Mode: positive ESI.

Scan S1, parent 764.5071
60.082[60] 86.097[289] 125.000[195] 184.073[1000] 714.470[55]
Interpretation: Ion C39H75NO11P+, likely [M+H]+ of C39H74NO11P; structure open. Collision energy 27.5.
Candidates for C39H74NO11P [M+H]+, with the chance of each: CCCCCCCOC(=O)CCCCCCC(=O)CCC(COP(=O)([O-])OCC[N+](C)(C)C)OC(=O)CCCCCCC(=O)OCCCCCCC (0.48) | not listed (0.52)
Annotated peaks: 60.082: C3H10N+ | 86.097: C5H12N+ | 125.000: C2H6O4P+ | 184.073: C5H15NO4P+ | 714.470: C38H69NO9P+

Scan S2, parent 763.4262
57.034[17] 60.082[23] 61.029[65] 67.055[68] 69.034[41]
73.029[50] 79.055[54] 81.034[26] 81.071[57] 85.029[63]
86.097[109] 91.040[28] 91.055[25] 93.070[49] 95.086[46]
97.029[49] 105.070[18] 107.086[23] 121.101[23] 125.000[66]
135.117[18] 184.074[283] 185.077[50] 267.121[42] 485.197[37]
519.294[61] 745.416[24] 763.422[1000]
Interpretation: Small ions: 135.117 C10H15+, 121.101 C9H13+, 107.086 C8H11+, 105.070 C8H9+, 97.029 C5H5O2+, 93.070 C7H9+, 91.040 C3H7O3+. Formula: undetermined. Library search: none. Collision energy 27.5.

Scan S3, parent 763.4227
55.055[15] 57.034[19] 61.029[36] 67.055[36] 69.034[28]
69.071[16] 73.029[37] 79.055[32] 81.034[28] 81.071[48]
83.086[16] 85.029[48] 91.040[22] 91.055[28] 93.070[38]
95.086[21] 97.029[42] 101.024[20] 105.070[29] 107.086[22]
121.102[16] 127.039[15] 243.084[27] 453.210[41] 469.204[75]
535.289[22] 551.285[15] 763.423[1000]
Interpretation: Small ions: 127.039 C6H7O3+, 121.102 C9H13+, 107.086 C8H11+, 105.070 C8H9+, 101.024 C4H5O3+, 97.029 C5H5O2+, 93.070 C7H9+, 91.040 C3H7O3+. Formula: undetermined. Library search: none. Collision energy 27.5.

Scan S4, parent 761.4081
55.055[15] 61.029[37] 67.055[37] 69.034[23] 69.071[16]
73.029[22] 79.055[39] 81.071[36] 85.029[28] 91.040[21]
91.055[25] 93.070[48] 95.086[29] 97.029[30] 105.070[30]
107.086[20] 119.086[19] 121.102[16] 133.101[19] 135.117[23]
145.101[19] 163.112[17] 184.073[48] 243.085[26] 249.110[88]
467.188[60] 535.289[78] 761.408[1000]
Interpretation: Small ions: 163.112 C11H15O+, 145.101 C11H13+, 135.117 C10H15+, 133.101 C10H13+, 121.102 C9H13+, 119.086 C9H11+, 107.086 C8H11+, 105.070 C8H9+, 97.029 C5H5O2+, 93.070 C7H9+, 91.055 C7H7+. Formula: undetermined. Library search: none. Collision energy 27.5.

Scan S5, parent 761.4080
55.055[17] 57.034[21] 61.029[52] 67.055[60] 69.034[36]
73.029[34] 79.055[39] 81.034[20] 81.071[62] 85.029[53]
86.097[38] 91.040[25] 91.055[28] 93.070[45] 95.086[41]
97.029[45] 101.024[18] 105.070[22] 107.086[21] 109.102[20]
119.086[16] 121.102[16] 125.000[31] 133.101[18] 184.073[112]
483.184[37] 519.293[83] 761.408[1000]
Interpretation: Small ions: 133.101 C10H13+, 121.102 C9H13+, 119.086 C9H11+, 109.102 C8H13+, 107.086 C8H11+, 105.070 C8H9+, 101.024 C4H5O3+, 97.029 C5H5O2+, 95.086 C7H11+, 93.070 C7H9+, 91.055 C7H7+, 91.040 C3H7O3+, 86.097 C5H12N+. Formula: undetermined. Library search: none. Collision energy 27.5.

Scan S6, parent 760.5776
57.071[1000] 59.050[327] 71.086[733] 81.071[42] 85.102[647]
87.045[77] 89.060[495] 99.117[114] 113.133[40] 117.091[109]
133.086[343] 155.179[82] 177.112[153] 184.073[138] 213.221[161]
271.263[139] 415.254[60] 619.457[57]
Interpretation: Ion C38H82NO13+, likely [M+NH4]+ of C38H78O13; structure open. Collision energy 27.5.
Candidates for C38H78O13 [M+NH4]+, with the chance of each: CCCCCCCCCCOCC(C)OCC(C)OCC(C)OCC(C)OCCOCCOCCOCCOCCOCCOCCOCCO (in silico) (0.21) | not listed (0.79)
Annotated peaks: 57.071: C4H9+ | 59.050: C3H7O+ | 71.086: C5H11+ | 81.071: C6H9+ | 85.102: C6H13+ | 87.045: C4H7O2+ | 89.060: C4H9O2+ | 99.117: C7H15+ | 113.133: C8H17+ | 117.091: C6H13O2+ | 133.086: C6H13O3+ | 155.179: C11H23+ | 177.112: C8H17O4+ | 184.073: C9H12O4+• | 213.221: C14H29O+ | 271.263: C17H35O2+ | 415.254: C18H39O10+

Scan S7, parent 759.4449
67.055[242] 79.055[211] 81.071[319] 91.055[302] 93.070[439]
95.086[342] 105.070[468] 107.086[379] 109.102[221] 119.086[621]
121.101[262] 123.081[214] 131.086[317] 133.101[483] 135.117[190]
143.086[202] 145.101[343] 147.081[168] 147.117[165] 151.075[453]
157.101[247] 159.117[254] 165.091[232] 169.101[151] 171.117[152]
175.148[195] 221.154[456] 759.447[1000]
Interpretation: Formula candidates: C39H68O12P+, score 0.65; C46H63O9+, score 0.23. The first would be C39H67O12P as [M+H]+. Assuming C39H68O12P+: fragment formulas: 221.154 C14H21O2+, 175.148 C13H19+, 171.117 C13H15+, 169.101 C13H13+, 165.091 C10H13O2+, 159.117 C12H15+, 157.101 C12H13+, 151.075 C9H11O2+, 147.117 C11H15+, 147.081 C10H11O+, 145.101 C11H13+, 143.086 C11H11+, 135.117 C10H15+, 133.101 C10H13+, 131.086 C10H11+, 123.081 C8H11O+, 121.101 C9H13+, 119.086 C9H11+, 109.102 C8H13+, 107.086 C8H11+, 105.070 C8H9+, 95.086 C7H11+, 93.070 C7H9+, 91.055 C7H7+, 81.071 C6H9+, 79.055 C6H7+, 67.055 C5H7+. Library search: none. Collision energy 27.5.

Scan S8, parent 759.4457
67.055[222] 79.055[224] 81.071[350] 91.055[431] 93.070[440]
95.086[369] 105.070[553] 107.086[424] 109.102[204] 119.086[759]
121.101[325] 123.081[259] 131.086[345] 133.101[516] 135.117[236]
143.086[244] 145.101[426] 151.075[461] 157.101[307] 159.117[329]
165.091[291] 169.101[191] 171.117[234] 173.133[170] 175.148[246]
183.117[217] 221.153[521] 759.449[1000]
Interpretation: Small ions: 173.133 C13H17+, 171.117 C13H15+, 169.101 C13H13+, 159.117 C12H15+, 157.101 C12H13+, 145.101 C11H13+, 143.086 C11H11+, 135.117 C10H15+, 133.101 C10H13+, 131.086 C10H11+, 123.081 C8H11O+, 121.101 C9H13+, 119.086 C9H11+, 109.102 C8H13+, 107.086 C8H11+, 105.070 C8H9+, 95.086 C7H11+, 93.070 C7H9+, 91.055 C7H7+. Formula candidates: C46H63O9+, score 0.20. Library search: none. Collision energy 27.5.

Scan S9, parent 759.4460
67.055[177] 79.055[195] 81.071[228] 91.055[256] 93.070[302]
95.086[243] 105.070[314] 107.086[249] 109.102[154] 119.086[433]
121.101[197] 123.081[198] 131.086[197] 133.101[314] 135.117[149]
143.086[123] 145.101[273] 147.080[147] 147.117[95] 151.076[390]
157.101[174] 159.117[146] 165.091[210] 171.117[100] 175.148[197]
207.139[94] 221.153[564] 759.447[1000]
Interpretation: Formula candidates: C46H63O9+, score 0.77. The first would be C46H62O9 as [M+H]+. Assuming C46H63O9+: assigned ions: 221.153 C14H21O2+, 207.139 C13H19O2+, 175.148 C13H19+, 171.117 C13H15+, 165.091 C10H13O2+, 159.117 C12H15+, 157.101 C12H13+, 151.076 C9H11O2+, 147.117 C11H15+, 147.080 C10H11O+, 145.101 C11H13+, 143.086 C11H11+, 135.117 C10H15+, 133.101 C10H13+, 131.086 C10H11+, 123.081 C8H11O+, 121.101 C9H13+, 119.086 C9H11+, 109.102 C8H13+, 107.086 C8H11+, 105.070 C8H9+, 95.086 C7H11+, 93.070 C7H9+, 91.055 C7H7+, 81.071 C6H9+, 79.055 C6H7+, 67.055 C5H7+. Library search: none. Collision energy 27.5.

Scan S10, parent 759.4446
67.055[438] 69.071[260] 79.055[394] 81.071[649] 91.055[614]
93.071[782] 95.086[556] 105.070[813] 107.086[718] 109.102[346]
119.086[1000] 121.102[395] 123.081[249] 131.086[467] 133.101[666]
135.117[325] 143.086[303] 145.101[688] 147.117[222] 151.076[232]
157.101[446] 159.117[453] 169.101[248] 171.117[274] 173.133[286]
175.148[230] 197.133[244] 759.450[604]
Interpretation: Small ions: 173.133 C13H17+, 171.117 C13H15+, 169.101 C13H13+, 159.117 C12H15+, 157.101 C12H13+, 151.076 C9H11O2+, 147.117 C11H15+, 145.101 C11H13+, 143.086 C11H11+, 135.117 C10H15+, 133.101 C10H13+, 131.086 C10H11+, 123.081 C8H11O+, 121.102 C9H13+, 119.086 C9H11+, 109.102 C8H13+, 107.086 C8H11+, 105.070 C8H9+, 91.055 C7H7+. Formula: undetermined. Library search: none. Collision energy 27.5.

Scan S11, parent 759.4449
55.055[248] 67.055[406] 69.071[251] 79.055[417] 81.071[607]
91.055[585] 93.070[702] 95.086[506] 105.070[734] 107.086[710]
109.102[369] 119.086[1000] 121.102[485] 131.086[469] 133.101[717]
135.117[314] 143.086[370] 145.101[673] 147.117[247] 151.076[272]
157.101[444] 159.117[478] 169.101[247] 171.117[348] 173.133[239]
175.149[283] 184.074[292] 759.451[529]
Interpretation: Small ions: 173.133 C13H17+, 171.117 C13H15+, 169.101 C13H13+, 159.117 C12H15+, 157.101 C12H13+, 151.076 C9H11O2+, 147.117 C11H15+, 145.101 C11H13+, 143.086 C11H11+, 135.117 C10H15+, 133.101 C10H13+, 131.086 C10H11+, 121.102 C9H13+, 119.086 C9H11+, 109.102 C8H13+, 107.086 C8H11+, 105.070 C8H9+, 95.086 C7H11+, 93.070 C7H9+, 91.055 C7H7+. Formula candidates: C39H68O12P+, score 0.23. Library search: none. Collision energy 27.5.

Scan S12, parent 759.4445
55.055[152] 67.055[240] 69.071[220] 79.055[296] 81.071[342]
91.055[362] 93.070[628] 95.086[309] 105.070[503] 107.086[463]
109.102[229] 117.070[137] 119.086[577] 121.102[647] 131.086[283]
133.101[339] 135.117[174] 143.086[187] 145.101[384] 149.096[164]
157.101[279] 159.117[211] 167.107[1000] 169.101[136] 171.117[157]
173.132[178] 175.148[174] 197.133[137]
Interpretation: Small ions: 173.132 C13H17+, 171.117 C13H15+, 169.101 C13H13+, 167.107 C10H15O2+, 159.117 C12H15+, 157.101 C12H13+, 149.096 C10H13O+, 145.101 C11H13+, 143.086 C11H11+, 135.117 C10H15+, 133.101 C10H13+, 131.086 C10H11+, 121.102 C9H13+, 119.086 C9H11+, 117.070 C9H9+, 109.102 C8H13+, 107.086 C8H11+, 105.070 C8H9+, 95.086 C7H11+, 93.070 C7H9+, 91.055 C7H7+. Formula candidates: C39H68O12P+, score 0.27. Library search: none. Collision energy 27.5.

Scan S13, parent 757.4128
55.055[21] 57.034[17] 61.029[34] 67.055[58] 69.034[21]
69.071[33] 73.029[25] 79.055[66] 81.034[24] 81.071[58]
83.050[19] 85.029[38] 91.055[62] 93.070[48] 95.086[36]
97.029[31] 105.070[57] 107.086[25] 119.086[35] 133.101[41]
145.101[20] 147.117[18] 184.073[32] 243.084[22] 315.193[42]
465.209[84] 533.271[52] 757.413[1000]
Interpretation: Small ions: 147.117 C11H15+, 133.101 C10H13+, 119.086 C9H11+, 107.086 C8H11+, 105.070 C8H9+, 97.029 C5H5O2+, 95.086 C7H11+, 93.070 C7H9+, 91.055 C7H7+, 85.029 C4H5O2+, 83.050 C5H7O+. Formula: undetermined. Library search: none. Collision energy 27.5.

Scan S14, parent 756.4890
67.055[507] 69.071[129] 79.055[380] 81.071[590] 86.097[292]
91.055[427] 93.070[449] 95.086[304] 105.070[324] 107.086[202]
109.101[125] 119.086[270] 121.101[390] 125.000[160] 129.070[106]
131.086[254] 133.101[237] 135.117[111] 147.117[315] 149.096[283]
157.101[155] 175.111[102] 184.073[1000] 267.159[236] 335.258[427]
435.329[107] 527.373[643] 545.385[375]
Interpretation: Small ions: 157.101 C12H13+, 149.096 C10H13O+, 147.117 C11H15+, 135.117 C10H15+, 133.101 C10H13+, 131.086 C10H11+, 129.070 C10H9+, 121.101 C9H13+, 119.086 C9H11+, 109.101 C8H13+, 107.086 C8H11+, 105.070 C8H9+, 95.086 C7H11+, 93.070 C7H9+, 91.055 C7H7+. Formula: undetermined. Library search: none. Collision energy 27.5.

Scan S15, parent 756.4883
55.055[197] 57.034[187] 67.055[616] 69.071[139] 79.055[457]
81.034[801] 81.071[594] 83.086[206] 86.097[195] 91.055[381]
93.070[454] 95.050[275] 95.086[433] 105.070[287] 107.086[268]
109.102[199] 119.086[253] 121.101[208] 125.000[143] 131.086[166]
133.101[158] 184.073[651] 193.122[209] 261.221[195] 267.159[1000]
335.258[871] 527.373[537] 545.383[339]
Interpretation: Small ions: 133.101 C10H13+, 131.086 C10H11+, 121.101 C9H13+, 119.086 C9H11+, 109.102 C8H13+, 107.086 C8H11+, 105.070 C8H9+, 95.086 C7H11+, 95.050 C6H7O+, 93.070 C7H9+, 91.055 C7H7+. Formula: undetermined. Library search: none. Collision energy 27.5.

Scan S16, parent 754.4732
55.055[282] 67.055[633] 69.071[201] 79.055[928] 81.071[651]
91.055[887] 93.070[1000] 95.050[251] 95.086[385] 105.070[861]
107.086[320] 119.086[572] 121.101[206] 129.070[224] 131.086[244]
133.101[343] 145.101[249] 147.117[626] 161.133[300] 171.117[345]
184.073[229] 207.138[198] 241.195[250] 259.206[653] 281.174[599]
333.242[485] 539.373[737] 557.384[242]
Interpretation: Small ions: 171.117 C13H15+, 161.133 C12H17+, 147.117 C11H15+, 145.101 C11H13+, 133.101 C10H13+, 131.086 C10H11+, 129.070 C10H9+, 121.101 C9H13+, 119.086 C9H11+, 107.086 C8H11+, 105.070 C8H9+, 93.070 C7H9+, 91.055 C7H7+. Formula: undetermined. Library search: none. Collision energy 27.5.

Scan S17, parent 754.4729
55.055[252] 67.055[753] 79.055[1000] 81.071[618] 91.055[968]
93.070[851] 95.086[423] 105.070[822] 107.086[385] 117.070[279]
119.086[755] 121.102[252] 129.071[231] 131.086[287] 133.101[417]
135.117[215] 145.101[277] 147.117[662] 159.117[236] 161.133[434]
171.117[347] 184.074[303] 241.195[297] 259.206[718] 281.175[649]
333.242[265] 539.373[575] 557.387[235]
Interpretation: Small ions: 171.117 C13H15+, 161.133 C12H17+, 159.117 C12H15+, 147.117 C11H15+, 145.101 C11H13+, 135.117 C10H15+, 133.101 C10H13+, 131.086 C10H11+, 121.102 C9H13+, 119.086 C9H11+, 117.070 C9H9+, 107.086 C8H11+, 105.070 C8H9+, 95.086 C7H11+, 93.070 C7H9+, 91.055 C7H7+. Formula: undetermined. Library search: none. Collision energy 27.5.

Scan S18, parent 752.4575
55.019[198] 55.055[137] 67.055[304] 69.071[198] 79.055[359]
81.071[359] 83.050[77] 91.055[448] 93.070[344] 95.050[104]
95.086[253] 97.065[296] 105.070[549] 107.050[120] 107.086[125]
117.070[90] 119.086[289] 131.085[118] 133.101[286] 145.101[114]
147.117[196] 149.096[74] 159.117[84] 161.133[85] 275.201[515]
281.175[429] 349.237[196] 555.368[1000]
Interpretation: Ion formula probably C40H66NO12+. Collision energy 27.5.
Annotated peaks: 55.019: C3H3O+ | 55.055: C4H7+ | 67.055: C5H7+ | 69.071: C5H9+ | 79.055: C6H7+ | 81.071: C6H9+ | 83.050: C5H7O+ | 91.055: C7H7+ | 93.070: C7H9+ | 95.050: C6H7O+ | 95.086: C7H11+ | 97.065: C6H9O+ | 105.070: C8H9+ | 107.050: C7H7O+ | 107.086: C8H11+ | 117.070: C9H9+ | 119.086: C9H11+ | 131.085: C10H11+ | 133.101: C10H13+ | 145.101: C11H13+ | 147.117: C11H15+ | 149.096: C10H13O+ | 159.117: C12H15+ | 161.133: C12H17+ | 275.201: C18H27O2+ | 281.175: C16H25O4+ | 349.237: C21H33O4+ | 555.368: C34H51O6+

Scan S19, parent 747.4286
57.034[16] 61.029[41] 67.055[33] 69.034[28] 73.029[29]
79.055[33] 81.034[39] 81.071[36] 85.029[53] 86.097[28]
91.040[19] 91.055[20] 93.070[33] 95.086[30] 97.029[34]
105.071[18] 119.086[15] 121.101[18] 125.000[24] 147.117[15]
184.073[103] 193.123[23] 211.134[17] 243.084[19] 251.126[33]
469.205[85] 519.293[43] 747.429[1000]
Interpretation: Small ions: 147.117 C11H15+, 121.101 C9H13+, 119.086 C9H11+, 105.071 C8H9+, 97.029 C5H5O2+, 95.086 C7H11+, 93.070 C7H9+, 91.055 C7H7+. Formula: undetermined. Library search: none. Collision energy 27.5.

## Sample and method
Species named by the depositors: Tamarindus indica
MS platform: Q Exactive
Study: Reference metabolome of Tamarindus indica, several tissues, redundant spectra removed
